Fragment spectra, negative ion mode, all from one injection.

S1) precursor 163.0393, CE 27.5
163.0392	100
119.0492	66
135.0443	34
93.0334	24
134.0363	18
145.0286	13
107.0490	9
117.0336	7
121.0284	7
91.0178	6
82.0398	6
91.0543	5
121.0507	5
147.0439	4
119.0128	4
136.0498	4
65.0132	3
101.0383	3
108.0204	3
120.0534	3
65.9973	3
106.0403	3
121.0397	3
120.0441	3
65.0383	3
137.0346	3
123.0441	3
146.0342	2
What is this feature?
Precursor loses H2O to 145.0286, CO to 135.0443, CO2 to 119.0492, CH2O2 to 117.0336.

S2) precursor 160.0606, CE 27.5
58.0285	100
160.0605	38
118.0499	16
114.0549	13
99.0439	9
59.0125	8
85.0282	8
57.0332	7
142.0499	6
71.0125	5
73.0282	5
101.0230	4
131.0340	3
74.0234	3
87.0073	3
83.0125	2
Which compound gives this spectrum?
Precursor loses C2H2O to 118.0499, CH2O2 to 114.0549.

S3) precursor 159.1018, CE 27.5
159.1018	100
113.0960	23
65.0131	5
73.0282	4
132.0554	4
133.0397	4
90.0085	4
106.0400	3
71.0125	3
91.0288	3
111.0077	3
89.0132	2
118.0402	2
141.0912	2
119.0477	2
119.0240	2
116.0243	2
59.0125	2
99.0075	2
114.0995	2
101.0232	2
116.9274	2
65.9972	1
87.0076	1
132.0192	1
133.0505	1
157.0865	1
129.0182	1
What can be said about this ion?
Precursor loses H2O to 141.0912, CH2O2 to 113.0960.

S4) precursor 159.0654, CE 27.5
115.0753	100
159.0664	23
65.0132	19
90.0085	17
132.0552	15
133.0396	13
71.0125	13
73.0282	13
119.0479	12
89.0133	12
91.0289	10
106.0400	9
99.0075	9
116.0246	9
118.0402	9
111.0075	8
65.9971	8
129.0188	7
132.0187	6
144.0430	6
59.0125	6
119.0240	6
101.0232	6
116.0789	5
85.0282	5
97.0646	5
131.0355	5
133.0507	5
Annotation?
Precursor loses HCN to 132.0552, CO2 to 115.0753.

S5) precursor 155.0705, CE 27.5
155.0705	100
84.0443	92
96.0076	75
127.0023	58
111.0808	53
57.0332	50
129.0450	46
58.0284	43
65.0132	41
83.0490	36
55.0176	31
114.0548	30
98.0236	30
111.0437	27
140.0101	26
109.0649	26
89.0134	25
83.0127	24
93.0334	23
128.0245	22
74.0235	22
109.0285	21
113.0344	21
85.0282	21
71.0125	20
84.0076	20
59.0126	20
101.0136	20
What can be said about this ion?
Precursor loses CO2 to 111.0808, CH2O2 to 109.0649, C2H6O to 109.0285.

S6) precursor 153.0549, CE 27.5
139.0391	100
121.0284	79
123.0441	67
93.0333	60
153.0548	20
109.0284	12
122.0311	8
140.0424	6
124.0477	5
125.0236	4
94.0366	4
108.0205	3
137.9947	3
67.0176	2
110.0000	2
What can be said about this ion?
Precursor loses CH2O to 123.0441, CH4O to 121.0284, C2H4O2 to 93.0333.

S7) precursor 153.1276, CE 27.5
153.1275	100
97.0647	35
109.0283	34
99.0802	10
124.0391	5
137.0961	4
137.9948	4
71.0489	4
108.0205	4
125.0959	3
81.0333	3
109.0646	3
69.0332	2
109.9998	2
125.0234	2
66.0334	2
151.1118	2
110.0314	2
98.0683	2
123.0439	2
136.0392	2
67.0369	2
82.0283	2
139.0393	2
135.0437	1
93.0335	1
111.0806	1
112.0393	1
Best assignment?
Precursor loses C4H8 to 97.0647.

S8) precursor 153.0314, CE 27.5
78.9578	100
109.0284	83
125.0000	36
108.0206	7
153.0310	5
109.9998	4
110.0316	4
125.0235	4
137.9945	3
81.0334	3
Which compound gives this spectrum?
Precursor loses C2H4 to 125.0000. Fragments with one fitting formula: 108.0206 C4H2N3O-.

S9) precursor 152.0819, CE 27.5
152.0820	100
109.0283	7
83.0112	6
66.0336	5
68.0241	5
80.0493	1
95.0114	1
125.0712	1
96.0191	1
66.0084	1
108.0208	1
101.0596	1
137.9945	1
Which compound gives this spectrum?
Precursor loses HCN to 125.0712, C4H8 to 96.0191. Fragments with one fitting formula: 108.0208 C4H2N3O-.

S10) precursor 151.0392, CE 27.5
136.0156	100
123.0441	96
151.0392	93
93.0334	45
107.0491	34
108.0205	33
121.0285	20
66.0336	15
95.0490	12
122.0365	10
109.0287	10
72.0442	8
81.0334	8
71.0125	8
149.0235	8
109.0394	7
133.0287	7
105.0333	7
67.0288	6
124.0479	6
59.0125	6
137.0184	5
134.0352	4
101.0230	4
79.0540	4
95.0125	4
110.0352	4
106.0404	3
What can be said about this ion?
Precursor loses CO to 123.0441, CH2O to 121.0285, CO2 to 107.0491. Fragments with one fitting formula: 122.0365 C5H4N3O-, 108.0205 C4H2N3O-.

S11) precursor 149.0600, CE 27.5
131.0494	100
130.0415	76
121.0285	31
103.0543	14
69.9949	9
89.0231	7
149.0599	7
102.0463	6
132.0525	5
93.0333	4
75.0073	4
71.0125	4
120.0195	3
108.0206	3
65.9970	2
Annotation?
Precursor loses H2O to 131.0494, C2H4 to 121.0285, CH2O2 to 103.0543.

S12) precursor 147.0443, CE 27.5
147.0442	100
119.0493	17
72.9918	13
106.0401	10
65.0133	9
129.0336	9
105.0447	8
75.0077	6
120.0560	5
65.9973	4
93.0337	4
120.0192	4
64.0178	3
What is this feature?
Precursor loses H2O to 129.0336, CO to 119.0493.

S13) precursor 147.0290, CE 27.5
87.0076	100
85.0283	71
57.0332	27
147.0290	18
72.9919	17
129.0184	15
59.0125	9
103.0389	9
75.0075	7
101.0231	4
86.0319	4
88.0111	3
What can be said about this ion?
Precursor loses H2O to 129.0184, C2H4O2 to 87.0076.

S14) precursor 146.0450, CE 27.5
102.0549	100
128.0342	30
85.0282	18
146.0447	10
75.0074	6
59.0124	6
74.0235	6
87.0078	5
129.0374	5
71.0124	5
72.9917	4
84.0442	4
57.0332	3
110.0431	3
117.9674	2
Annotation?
Precursor loses H2O to 128.0342, CO2 to 102.0549.

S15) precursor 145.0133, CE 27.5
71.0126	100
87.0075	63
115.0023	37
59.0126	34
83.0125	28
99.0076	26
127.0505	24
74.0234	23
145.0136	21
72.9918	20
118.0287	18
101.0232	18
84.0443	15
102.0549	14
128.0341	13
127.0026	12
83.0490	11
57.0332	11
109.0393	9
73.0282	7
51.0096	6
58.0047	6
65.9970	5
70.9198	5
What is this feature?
Precursor loses CH2O to 115.0023, CH2O2 to 99.0076, C2H2O3 to 71.0126, C3H2O3 to 59.0126.

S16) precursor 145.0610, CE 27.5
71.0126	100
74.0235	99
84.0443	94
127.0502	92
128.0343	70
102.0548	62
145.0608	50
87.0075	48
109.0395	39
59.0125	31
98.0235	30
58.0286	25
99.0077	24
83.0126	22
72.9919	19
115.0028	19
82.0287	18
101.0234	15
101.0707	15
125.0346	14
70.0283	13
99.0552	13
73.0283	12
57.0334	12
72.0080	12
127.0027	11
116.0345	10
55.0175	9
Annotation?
Precursor loses NH3 to 128.0343, H2O to 127.0502, 2 H2O to 109.0395, HNCO to 102.0548.

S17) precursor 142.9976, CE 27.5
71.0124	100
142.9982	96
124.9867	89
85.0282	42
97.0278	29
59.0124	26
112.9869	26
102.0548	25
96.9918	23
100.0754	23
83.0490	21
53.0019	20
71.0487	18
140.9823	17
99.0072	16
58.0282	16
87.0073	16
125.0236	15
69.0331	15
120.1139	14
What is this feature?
Precursor loses H2O to 124.9867, CH2O to 112.9869, CO2 to 99.0072, CH2O2 to 96.9918.

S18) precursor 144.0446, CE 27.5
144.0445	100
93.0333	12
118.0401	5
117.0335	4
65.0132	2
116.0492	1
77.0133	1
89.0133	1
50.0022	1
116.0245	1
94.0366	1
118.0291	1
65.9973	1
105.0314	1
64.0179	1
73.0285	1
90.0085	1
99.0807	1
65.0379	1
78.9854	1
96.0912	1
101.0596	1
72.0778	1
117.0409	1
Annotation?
Precursor loses HCN to 117.0335, CO to 116.0492.

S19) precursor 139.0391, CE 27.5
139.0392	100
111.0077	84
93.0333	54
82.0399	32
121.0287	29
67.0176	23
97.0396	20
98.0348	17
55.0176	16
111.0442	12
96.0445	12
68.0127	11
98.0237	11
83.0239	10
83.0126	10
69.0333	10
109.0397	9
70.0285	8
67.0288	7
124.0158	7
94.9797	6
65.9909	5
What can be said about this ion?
Precursor loses H2O to 121.0287, CO to 111.0442, C2H4 to 111.0077, CH2O2 to 93.0333.

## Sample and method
Source given for the study: Cucurbita moschata
Acquired on: Q Exactive
Dataset: Reference metabolome of Cucurbita moschata, several tissues, redundant spectra removed
